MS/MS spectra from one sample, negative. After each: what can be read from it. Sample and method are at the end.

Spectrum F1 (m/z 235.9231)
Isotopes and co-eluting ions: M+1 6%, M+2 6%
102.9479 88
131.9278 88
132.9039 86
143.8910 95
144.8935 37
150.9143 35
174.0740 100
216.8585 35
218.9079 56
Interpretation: Likely inorganic or metal-containing ion. This scan alone may not settle the call. (p = 0.78). RT 0.5 min. Collision energy 15.

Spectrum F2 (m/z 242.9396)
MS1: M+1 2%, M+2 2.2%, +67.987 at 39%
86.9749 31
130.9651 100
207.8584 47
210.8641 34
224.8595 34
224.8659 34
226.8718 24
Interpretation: Likely inorganic or metal-containing ion. This scan alone may not settle the call. (p = 0.77). RT 0.5 min. Collision energy 15.

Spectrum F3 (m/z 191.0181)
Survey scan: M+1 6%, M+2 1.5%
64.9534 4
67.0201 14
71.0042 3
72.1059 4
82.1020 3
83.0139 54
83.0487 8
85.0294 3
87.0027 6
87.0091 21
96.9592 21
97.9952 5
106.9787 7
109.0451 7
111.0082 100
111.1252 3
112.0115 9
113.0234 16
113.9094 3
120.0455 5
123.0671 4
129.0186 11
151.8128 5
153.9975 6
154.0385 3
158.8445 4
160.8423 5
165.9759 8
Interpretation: [M-H]- of C6H8O7; best candidate, uncertain: Citric acid, O=C(O)CC(O)(CC(=O)O)C(=O)O. This scan alone may not settle the call. (p = 0.53). RT 0.9 min. Collision energy 15.
Possible structures for C6H8O7 [M-H]- (probability): 0.53 Citric acid, O=C(O)CC(O)(CC(=O)O)C(=O)O; 0.07 2-(dioxiran-3-ylmethyl)-2-hydroxybutanedioic acid, O=C(O)CC(O)(CC1OO1)C(=O)O; 0.03 2-(1-hydroperoxyethenyl)-2-hydroxybutanedioic acid, C=C(OO)C(O)(CC(=O)O)C(=O)O; 0.37 something else
Assigned peaks: m/z 129.0186 C5H5O4- (CH2O3 lost); m/z 113.0234 C5H5O3- (CH2O4 lost); m/z 111.0082 C5H3O3- (CH4O4 lost); m/z 87.0091 C3H3O3-; m/z 83.0139 C4H3O2-; m/z 67.0201 C4H3O-

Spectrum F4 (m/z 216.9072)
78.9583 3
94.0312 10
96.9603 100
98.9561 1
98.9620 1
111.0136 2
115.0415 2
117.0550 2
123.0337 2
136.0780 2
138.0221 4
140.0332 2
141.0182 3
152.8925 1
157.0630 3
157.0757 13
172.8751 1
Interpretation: Likely inorganic or metal-containing ion. This scan alone may not settle the call. (p = 0.77). RT 0.9 min. Collision energy 15.

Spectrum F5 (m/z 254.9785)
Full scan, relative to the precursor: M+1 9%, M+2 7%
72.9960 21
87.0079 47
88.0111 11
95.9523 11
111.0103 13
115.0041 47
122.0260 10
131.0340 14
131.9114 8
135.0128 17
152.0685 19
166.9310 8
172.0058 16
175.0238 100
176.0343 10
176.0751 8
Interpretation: Ranked ion formulas (unconfirmed): C10H7O4S2- (55% of fragment height). If right, neutral C10H8O4S2, [M-H]-. Under C10H7O4S2-: main product ions: 175.0238 C10H7OS-, 115.0041 C4H3O4-, 111.0103 C5H3O3-, 87.0079 C3H3O3-. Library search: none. RT 0.9 min. Collision energy 15.

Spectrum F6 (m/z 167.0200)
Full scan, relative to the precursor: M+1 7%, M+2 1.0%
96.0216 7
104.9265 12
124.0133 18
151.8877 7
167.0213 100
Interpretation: Ion formula C5H3N4O3-; adduct and structure open. This scan alone may not settle the call. RT 1.0 min. Collision energy 15.

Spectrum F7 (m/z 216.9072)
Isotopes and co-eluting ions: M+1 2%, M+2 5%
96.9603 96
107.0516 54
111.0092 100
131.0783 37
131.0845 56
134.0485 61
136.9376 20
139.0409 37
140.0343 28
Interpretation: Likely inorganic or metal-containing ion. This scan alone may not settle the call. (p = 0.76). RT 1.1 min. Collision energy 15.

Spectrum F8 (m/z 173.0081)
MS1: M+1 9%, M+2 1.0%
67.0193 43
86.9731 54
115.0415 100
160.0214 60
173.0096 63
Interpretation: Ion formula C6H5O6-; adduct and structure open. This scan alone may not settle the call. Some main peaks are unassigned, so the spectrum may be mixed. RT 1.2 min. Collision energy 15.

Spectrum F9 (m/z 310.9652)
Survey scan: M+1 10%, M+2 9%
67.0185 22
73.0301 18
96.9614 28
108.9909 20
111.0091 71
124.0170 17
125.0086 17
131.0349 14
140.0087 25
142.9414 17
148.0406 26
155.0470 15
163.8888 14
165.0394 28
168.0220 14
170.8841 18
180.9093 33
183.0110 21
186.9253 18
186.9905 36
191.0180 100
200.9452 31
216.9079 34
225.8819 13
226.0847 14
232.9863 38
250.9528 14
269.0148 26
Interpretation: Formula: undetermined. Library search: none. RT 1.2 min. Collision energy 15.

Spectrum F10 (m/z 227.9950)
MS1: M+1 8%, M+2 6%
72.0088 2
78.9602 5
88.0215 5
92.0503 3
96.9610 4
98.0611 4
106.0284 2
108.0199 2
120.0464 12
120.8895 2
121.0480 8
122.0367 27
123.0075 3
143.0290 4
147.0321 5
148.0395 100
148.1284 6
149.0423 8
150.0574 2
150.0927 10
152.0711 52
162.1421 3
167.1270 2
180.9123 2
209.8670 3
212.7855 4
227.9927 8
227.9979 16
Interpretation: C8H6NO5S-; most likely C8H7NO5S as [M-H]-. No structure assigned. This scan alone may not settle the call. (p = 0.88). RT 1.4 min. Collision energy 15.
Possible structures for C8H7NO5S [M-H]- (probability): 0.12 3-hydroxyindolin-2-one sulfate, O=S(=O)(O)OC1C(O)=Nc2ccccc21; 0.05 (2-oxo-1,3-dihydroindol-5-yl) hydrogen sulfate, O=C1Cc2cc(OS(=O)(=O)O)ccc2N1; 0.03 (5-hydroxy-1H-indol-6-yl) hydrogen sulfate, O=S(=O)(O)Oc1cc2[nH]ccc2cc1O; 0.80 something else
Assigned peaks: m/z 227.9979 C8H6NO5S- precursor; m/z 148.0395 C8H6NO2- (SO3 lost); m/z 120.0464 C7H6NO-

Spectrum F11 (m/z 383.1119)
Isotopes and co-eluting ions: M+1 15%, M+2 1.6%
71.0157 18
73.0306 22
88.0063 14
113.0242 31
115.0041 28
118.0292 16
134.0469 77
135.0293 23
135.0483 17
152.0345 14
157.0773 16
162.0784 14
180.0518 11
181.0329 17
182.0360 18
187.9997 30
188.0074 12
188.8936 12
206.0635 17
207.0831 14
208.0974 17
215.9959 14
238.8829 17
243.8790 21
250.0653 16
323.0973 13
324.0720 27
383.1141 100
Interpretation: Tentative composition C21H19O7-. This scan alone may not settle the call. Some main peaks are unassigned, so the spectrum may be mixed. RT 1.5 min. Collision energy 15.

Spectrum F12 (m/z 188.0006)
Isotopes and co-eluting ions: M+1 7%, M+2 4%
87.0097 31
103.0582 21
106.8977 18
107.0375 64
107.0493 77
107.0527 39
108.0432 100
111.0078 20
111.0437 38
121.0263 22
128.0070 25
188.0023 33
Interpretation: Ion formula C6H6NO4S-; adduct and structure open. This scan alone may not settle the call. Some main peaks are unassigned, so the spectrum may be mixed. RT 1.6 min. Collision energy 15.

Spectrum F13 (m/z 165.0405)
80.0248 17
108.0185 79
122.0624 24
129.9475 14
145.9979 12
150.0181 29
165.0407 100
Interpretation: Ion formula C6H5N4O2-; adduct and structure open. This scan alone may not settle the call. RT 1.7 min. Collision energy 15.

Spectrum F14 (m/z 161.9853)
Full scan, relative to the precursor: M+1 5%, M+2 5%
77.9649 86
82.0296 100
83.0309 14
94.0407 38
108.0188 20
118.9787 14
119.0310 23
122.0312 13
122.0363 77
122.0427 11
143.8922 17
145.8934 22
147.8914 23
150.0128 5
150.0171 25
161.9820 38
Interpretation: Tentatively Acesulfame, CC1=CC(=O)NS(=O)(=O)O1 or a related isomer (C4H5NO4S, [M-H]-). Some main peaks are unassigned, so the spectrum may be mixed. RT 1.7 min. Collision energy 15.

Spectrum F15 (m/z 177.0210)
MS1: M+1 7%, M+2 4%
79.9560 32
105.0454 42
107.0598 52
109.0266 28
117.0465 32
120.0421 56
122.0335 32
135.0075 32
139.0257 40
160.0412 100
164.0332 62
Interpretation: Tentative composition C6H7O6-. What was isolated is the M+2 isotope of that ion. RT 1.9 min. Collision energy 15.

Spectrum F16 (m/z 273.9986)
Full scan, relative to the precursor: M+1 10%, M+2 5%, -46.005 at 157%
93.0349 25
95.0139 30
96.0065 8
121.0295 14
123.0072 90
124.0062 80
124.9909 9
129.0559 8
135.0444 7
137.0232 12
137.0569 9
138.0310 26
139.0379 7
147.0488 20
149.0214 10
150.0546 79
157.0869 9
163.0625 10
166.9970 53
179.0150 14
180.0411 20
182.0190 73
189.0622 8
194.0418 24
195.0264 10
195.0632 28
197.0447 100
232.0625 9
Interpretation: Precursor loses SO3 to 194.0418. Formula: undetermined. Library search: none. RT 2.0 min. Collision energy 15.

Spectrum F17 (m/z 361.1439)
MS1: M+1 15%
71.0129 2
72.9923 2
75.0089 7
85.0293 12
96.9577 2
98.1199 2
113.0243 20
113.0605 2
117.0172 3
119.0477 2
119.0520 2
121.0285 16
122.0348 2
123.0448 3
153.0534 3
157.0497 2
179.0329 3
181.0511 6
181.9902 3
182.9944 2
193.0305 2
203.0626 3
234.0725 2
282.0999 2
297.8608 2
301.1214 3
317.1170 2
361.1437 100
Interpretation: Precursor loses C2H4O2 to 301.1214. Ranked ion formulas (unconfirmed): C17H22N4O3P- (93% of fragment height). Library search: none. RT 2.1 min. Collision energy 15.

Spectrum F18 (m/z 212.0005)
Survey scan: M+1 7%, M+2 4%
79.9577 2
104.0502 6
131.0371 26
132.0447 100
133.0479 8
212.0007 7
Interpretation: [M-H]- of C8H7NO4S; best candidate, uncertain: Indoxyl sulfate, O=S(=O)(O)Oc1c[nH]c2ccccc12. (p = 0.56). RT 2.5 min. Collision energy 15.
Possible structures for C8H7NO4S [M-H]- (probability): 0.56 Indoxyl sulfate, O=S(=O)(O)Oc1c[nH]c2ccccc12; 0.44 something else
Assigned peaks: m/z 212.0007 C8H6NO4S- precursor; m/z 132.0447 C8H6NO- (SO3 lost); m/z 104.0502 C7H6N-

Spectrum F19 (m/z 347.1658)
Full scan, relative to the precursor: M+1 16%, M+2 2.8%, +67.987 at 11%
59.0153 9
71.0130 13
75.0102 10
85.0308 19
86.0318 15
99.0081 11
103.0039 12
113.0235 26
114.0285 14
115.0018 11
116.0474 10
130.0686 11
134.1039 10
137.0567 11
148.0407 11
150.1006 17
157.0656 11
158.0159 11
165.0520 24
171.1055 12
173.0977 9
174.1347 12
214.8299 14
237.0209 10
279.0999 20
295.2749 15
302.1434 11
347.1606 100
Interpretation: Precursor loses CH3NO to 302.1434. Formula: undetermined. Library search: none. RT 2.7 min. Collision energy 15.

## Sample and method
MS platform: Waters SYNAPT G2-S
